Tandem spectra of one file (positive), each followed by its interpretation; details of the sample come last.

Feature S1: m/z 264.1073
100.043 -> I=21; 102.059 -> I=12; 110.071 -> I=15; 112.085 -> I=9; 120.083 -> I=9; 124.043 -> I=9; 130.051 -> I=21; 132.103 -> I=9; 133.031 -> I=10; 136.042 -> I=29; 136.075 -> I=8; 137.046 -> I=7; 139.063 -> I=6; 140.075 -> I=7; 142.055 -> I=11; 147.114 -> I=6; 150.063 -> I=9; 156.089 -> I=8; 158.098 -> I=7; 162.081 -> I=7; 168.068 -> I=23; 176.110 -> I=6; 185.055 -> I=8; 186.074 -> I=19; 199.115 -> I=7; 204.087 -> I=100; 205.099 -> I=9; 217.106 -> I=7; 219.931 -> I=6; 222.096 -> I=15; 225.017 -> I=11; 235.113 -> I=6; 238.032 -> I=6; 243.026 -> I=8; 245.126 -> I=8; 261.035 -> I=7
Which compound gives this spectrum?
Ion formula C10H18NO7+; adduct and structure open. A better scan would help confirm this. Retention 1.4 min.

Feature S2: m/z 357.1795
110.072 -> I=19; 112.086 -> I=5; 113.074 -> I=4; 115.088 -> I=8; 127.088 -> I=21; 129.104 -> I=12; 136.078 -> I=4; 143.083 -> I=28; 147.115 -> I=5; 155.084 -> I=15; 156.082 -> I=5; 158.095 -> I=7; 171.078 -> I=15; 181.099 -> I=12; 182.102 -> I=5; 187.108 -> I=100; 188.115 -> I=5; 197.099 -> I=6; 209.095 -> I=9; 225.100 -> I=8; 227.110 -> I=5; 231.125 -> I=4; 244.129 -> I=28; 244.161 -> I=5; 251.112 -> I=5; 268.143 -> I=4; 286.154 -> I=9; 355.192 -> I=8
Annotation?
Low-mass fragments fit 129.104 C6H13N2O+, 115.088 C5H11N2O+. Retention 1.6 min.

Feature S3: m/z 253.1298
98.063 -> I=10; 110.073 -> I=26; 120.082 -> I=7 "C8H10N+ (loss of C3H7N3O3)"; 124.114 -> I=5; 125.073 -> I=10; 129.103 -> I=5 "C6H13N2O+ (loss of C5H4N2O2)"; 136.078 -> I=8; 152.108 -> I=8 "C9H14NO+ (loss of C2H3N3O2)"; 167.118 -> I=18 "C9H15N2O+ (loss of C2H2N2O2)"; 169.134 -> I=30 "C9H17N2O+ (loss of C2N2O2)"; 194.129 -> I=5 "C10H16N3O+ (loss of CHNO2)"; 195.113 -> I=100 "C10H15N2O2+ (loss of CH2N2O)"; 196.115 -> I=9; 197.129 -> I=51 "C10H17N2O2+ (loss of CN2O)"
Annotation?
Tentatively Pro-His, O=C(O)C(Cc1cnc[nH]1)NC(=O)C1CCCN1 or a related isomer (C11H16N4O3, [M+H]+). Likely class: Carboxylic acids and derivatives. (p = 0.51). Retention 1.8 min.
Chance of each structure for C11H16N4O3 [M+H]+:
  0.39 Pro-His, O=C(O)C(Cc1cnc[nH]1)NC(=O)C1CCCN1
  0.06 Histidylproline, NC(Cc1c[nH]cn1)C(=O)N1CCCC1C(=O)O
  0.55 none of these

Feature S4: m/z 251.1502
98.062 -> I=6; 110.073 -> I=98; 111.076 -> I=7; 125.074 -> I=10; 129.101 -> I=4; 138.068 -> I=5; 156.079 -> I=4; 166.063 -> I=7 "C7H8N3O2+ (loss of C5H11N)"; 167.118 -> I=17 "C9H15N2O+ (loss of C3H4N2O)"; 178.135 -> I=36 "C10H16N3+ (loss of C2H3NO2)"; 179.136 -> I=5; 194.128 -> I=7; 195.114 -> I=100 "C10H15N2O2+ (loss of C2H4N2)"; 223.156 -> I=13 "C11H19N4O+ (loss of CO)"; 234.123 -> I=5; 235.120 -> I=7 "C11H15N4O2+ (loss of CH4)"; 251.149 -> I=28 "C12H19N4O2+ (precursor)"
Annotation?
Ion C12H19N4O2+, likely [M+H]+ of C12H18N4O2; structure open. (p = 0.85). Retention 1.7 min.
Chance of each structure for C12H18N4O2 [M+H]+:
  0.37 Cyclo(histidyl-leucyl), CC(C)CC1NC(=O)C(Cc2cnc[nH]2)NC1=O
  0.63 none of these

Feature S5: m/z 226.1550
95.052 -> I=4; 98.064 -> I=5; 99.093 -> I=25; 110.073 -> I=35; 112.078 -> I=24; 113.036 -> I=12; 120.082 -> I=9; 125.073 -> I=17; 126.074 -> I=4; 127.088 -> I=54 "C6H11N2O+ (loss of C5H9NO)"; 129.104 -> I=18 "C6H13N2O+ (loss of C5H7NO)"; 138.130 -> I=40; 154.074 -> I=14 "C7H10N2O2+•"; 155.078 -> I=5; 156.092 -> I=19; 166.125 -> I=9; 175.120 -> I=12; 181.135 -> I=11 "C10H17N2O+ (loss of CH3NO)"; 183.149 -> I=67 "C10H19N2O+ (loss of HNCO)"; 209.129 -> I=53 "C11H17N2O2+ (loss of NH3)"; 210.137 -> I=7; 211.144 -> I=100
Best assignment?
Ion formula probably C11H20N3O2+. (p = 0.85). Retention 1.6 min.

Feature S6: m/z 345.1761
110.073 -> I=22; 112.089 -> I=9; 115.090 -> I=8; 118.089 -> I=10; 127.089 -> I=27; 129.104 -> I=59 "C6H13N2O+"; 130.052 -> I=32; 131.119 -> I=12 "C6H15N2O+"; 138.095 -> I=8; 143.120 -> I=9; 147.079 -> I=33; 148.060 -> I=11; 155.083 -> I=19 "C7H11N2O2+ (loss of C7H14N2O4)"; 159.077 -> I=8 "C6H11N2O3+ (loss of C8H14N2O3)"; 169.098 -> I=11 "C8H13N2O2+ (loss of C6H12N2O4)"; 173.131 -> I=26; 175.118 -> I=14; 183.111 -> I=8; 187.108 -> I=100 "C8H15N2O3+ (loss of C6H10N2O3)"; 188.111 -> I=10; 189.089 -> I=16 "C10H11N3O+•"; 197.104 -> I=12; 198.087 -> I=8 "C8H12N3O3+ (loss of C6H13NO3)"; 198.123 -> I=9; 199.073 -> I=18 "C8H11N2O4+ (loss of C6H14N2O2)"; 201.122 -> I=10; 208.100 -> I=8; 209.098 -> I=8; 214.132 -> I=8; 216.097 -> I=34; 217.082 -> I=41 "C8H13N2O5+ (loss of C6H12N2O)"; 227.105 -> I=11 "C13H13N3O+•"; 230.114 -> I=8 "C9H16N3O4+ (loss of C5H9NO2)"; 234.110 -> I=30 "C8H16N3O5+ (loss of C6H9NO)"; 244.130 -> I=45 "C10H18N3O4+ (loss of C4H7NO2)"; 255.109 -> I=9 "C10H15N4O4+ (loss of C4H10O2)"
Which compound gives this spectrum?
Ion C14H25N4O6+, likely [M+H]+ of C14H24N4O6; structure open. (p = 0.77). Retention 1.6 min.

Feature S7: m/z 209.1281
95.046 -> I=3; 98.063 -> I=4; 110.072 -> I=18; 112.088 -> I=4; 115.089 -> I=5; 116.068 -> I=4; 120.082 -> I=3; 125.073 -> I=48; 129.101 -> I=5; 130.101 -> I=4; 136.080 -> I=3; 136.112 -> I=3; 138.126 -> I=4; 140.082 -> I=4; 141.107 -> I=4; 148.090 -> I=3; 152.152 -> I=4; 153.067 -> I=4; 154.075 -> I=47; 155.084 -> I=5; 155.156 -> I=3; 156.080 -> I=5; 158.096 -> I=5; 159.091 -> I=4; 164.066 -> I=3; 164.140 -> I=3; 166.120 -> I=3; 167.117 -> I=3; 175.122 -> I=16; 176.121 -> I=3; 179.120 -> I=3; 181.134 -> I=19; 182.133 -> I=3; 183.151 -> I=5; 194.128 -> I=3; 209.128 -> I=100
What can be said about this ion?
Ion formula probably C11H17N2O2+. A better scan would help confirm this. Retention 1.6 min.

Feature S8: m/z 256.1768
98.062 -> I=12; 124.113 -> I=8 "C8H14N+ (loss of C3H8N4O2)"; 125.073 -> I=7; 127.088 -> I=5 "C6H11N2O+ (loss of C5H11N3O)"; 152.108 -> I=14 "C9H14NO+ (loss of C2H8N4O)"; 167.118 -> I=12 "C9H15N2O+ (loss of C2H7N3O)"; 169.134 -> I=48 "C9H17N2O+ (loss of C2H5N3O)"; 170.138 -> I=6; 195.113 -> I=62 "C10H15N2O2+ (loss of CH7N3)"; 196.116 -> I=14; 197.129 -> I=100 "C10H17N2O2+ (loss of CH5N3)"; 198.131 -> I=13; 239.150 -> I=5 "C11H19N4O2+ (loss of NH3)"; 254.161 -> I=5; 256.177 -> I=16 "C11H22N5O2+ (precursor)"
Best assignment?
Ion formula probably C11H22N5O2+. Likely class: Carboxylic acids and derivatives. (p = 0.67). Retention 1.7 min.
Chance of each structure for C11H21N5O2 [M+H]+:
  0.16 CC(C)C1NC(=O)C(CCCNC(=N)N)NC1=O (in silico)
  0.84 none of these

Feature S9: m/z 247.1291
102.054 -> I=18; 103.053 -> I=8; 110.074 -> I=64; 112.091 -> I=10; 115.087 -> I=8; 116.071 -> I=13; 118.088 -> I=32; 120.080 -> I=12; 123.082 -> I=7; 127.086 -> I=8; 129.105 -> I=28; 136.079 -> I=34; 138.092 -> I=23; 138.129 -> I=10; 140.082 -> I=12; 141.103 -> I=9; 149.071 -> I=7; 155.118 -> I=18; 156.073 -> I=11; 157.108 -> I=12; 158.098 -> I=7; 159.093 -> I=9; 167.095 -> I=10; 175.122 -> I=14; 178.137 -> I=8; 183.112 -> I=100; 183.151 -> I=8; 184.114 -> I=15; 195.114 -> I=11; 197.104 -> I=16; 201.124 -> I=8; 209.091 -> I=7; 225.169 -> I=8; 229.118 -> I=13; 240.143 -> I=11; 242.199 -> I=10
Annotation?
Precursor loses C5H7NO3 to 118.088. Low-mass fragments fit 158.098 C11H12N+, 140.082 C6H10N3O+, 138.092 C8H12NO+, 118.088 C5H12NO2+, 116.071 C5H10NO2+, 115.087 C5H11N2O+. Retention 1.6 min.

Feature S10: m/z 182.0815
95.052 -> I=51; 96.055 -> I=5; 103.058 -> I=4; 107.052 -> I=18; 108.084 -> I=4; 110.075 -> I=8; 118.066 -> I=7; 119.050 -> I=100 "C8H7O+ (loss of CH5NO2)"; 120.054 -> I=10; 123.046 -> I=80; 136.076 -> I=94; 137.062 -> I=6; 137.081 -> I=7; 147.046 -> I=15
What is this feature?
Ion formula probably C9H12NO3+. This ion alone may not settle the call. (p = 0.88). Retention 1.5 min.

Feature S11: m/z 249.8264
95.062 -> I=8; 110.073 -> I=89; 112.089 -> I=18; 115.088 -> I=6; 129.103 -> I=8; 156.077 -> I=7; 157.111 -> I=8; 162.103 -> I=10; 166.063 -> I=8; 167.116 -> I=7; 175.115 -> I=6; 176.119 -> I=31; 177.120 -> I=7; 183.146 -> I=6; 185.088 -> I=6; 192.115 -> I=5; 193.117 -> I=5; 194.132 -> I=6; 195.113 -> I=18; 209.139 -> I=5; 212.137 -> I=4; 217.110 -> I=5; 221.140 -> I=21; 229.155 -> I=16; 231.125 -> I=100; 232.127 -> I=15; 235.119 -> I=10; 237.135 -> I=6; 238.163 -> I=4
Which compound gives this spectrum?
No annotation. Retention 1.3 min.

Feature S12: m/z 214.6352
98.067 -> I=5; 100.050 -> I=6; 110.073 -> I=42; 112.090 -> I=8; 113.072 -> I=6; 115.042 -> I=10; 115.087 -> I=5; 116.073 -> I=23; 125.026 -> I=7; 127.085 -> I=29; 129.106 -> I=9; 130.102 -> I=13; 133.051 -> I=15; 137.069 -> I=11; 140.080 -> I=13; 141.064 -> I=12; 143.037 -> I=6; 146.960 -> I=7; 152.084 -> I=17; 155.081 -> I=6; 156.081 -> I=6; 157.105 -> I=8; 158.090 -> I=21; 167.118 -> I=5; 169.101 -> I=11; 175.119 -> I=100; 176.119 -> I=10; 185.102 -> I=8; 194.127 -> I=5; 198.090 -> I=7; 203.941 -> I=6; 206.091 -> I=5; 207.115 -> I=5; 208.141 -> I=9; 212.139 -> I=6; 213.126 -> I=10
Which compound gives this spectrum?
No confident match or formula. Retention 1.5 min.

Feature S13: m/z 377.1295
102.057 -> I=51; 110.064 -> I=5; 116.034 -> I=5; 120.079 -> I=5; 125.074 -> I=5; 129.104 -> I=13; 130.052 -> I=6; 133.061 -> I=43 "C4H9N2O3+"; 144.064 -> I=7; 147.112 -> I=6; 154.050 -> I=12 "C7H8NO3+"; 155.117 -> I=5; 164.038 -> I=7; 171.078 -> I=21 "C7H11N2O3+"; 172.063 -> I=6; 181.062 -> I=23 "C8H9N2O3+ (loss of C5H12N2O6)"; 182.045 -> I=55 "C8H8NO4+ (loss of C5H13N3O5)"; 183.115 -> I=7; 185.058 -> I=6; 187.110 -> I=6 "C8H15N2O3+ (loss of C5H6N2O6)"; 193.096 -> I=5; 197.096 -> I=6; 199.072 -> I=31 "C8H11N2O4+ (loss of C5H10N2O5)"; 200.053 -> I=7 "C3H10N3O7+ (loss of C10H11NO2)"; 209.054 -> I=6; 214.129 -> I=5; 217.082 -> I=100 "C8H13N2O5+ (loss of C5H8N2O4)"; 218.085 -> I=12; 226.083 -> I=7 "C9H12N3O4+ (loss of C4H9NO5)"; 227.068 -> I=33 "C9H11N2O5+ (loss of C4H10N2O4)"; 228.051 -> I=18 "C9H10NO6+ (loss of C4H11N3O3)"; 244.093 -> I=15 "C9H14N3O5+ (loss of C4H7NO4)"; 245.076 -> I=34; 245.136 -> I=5; 252.094 -> I=6; 262.095 -> I=6
Best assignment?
Tentatively Asp-Glu-Asn, NC(=O)CC(NC(=O)C(CCC(=O)O)NC(=O)C(N)CC(=O)O)C(=O)O or a related isomer (C13H20N4O9, [M+H]+). (p = 0.63). Retention 1.7 min.
Chance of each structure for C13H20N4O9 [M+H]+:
  0.63 Asp-Glu-Asn, NC(=O)CC(NC(=O)C(CCC(=O)O)NC(=O)C(N)CC(=O)O)C(=O)O
  0.37 none of these

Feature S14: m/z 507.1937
106.050 -> I=6 "C3H8NO3+"; 110.072 -> I=9 "C5H8N3+"; 130.053 -> I=25 "C8H6N2+•"; 131.083 -> I=6 "C5H11N2O2+"; 140.071 -> I=19 "C7H10NO2+"; 148.060 -> I=22 "C5H10NO4+"; 167.084 -> I=7; 168.063 -> I=6 "C3H10N3O5+"; 169.061 -> I=7 "C7H9N2O3+"; 170.043 -> I=6; 183.115 -> I=7; 185.059 -> I=6; 185.093 -> I=11 "C8H13N2O3+"; 187.066 -> I=9; 187.100 -> I=6; 195.078 -> I=19 "C9H11N2O3+"; 199.074 -> I=8; 203.104 -> I=100 "C8H15N2O4+"; 204.098 -> I=11 "C7H14N3O4+"; 207.116 -> I=6; 213.086 -> I=21; 217.084 -> I=7 "C8H13N2O5+"; 221.151 -> I=6 "C9H21N2O4+"; 229.123 -> I=7 "C15H17O2+"; 231.096 -> I=62; 232.099 -> I=9; 241.082 -> I=45 "C10H13N2O5+"; 245.112 -> I=8; 253.076 -> I=8; 259.090 -> I=46 "C5H15N4O8+"; 260.092 -> I=7; 277.100 -> I=16 "C5H17N4O9+"; 300.077 -> I=6; 324.119 -> I=7 "C14H18N3O6+ (loss of C5H13NO6)"; 356.019 -> I=6; 360.135 -> I=15 "C18H20N2O6+•"
Which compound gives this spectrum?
Ion C19H31N4O12+, likely [M+H]+ of C19H30N4O12; structure open. (p = 0.85). Retention 1.4 min.
Chance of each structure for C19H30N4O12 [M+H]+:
  0.13 CC(O)C(N)C(=O)NC(CCC(=O)O)C(=O)NC(CCC(=O)O)C(=O)NC(CCC(=O)O)C(=O)O (in silico)
  0.87 none of these

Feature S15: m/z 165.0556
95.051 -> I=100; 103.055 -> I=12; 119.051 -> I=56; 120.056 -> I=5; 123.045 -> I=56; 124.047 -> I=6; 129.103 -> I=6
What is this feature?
Precursor loses C2H2O to 123.045, CH2O2 to 119.051. Low-mass fragments fit 123.045 C7H7O2+, 103.055 C8H7+. Retention 1.6 min.

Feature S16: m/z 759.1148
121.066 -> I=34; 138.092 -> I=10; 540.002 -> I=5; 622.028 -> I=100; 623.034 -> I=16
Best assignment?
Low-mass fragments fit 138.092 C8H12NO+, 121.066 C8H9O+. Retention 1.5 min.

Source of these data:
Organism: Cutibacterium acnes
Instrument: maXis
Treatment: monoculture
Method: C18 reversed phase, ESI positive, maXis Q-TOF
Material: culture supernatant XAD16 extract
Strain: KPA171202
Setting: anaerobic culture
Medium: BHI liquid medium
Data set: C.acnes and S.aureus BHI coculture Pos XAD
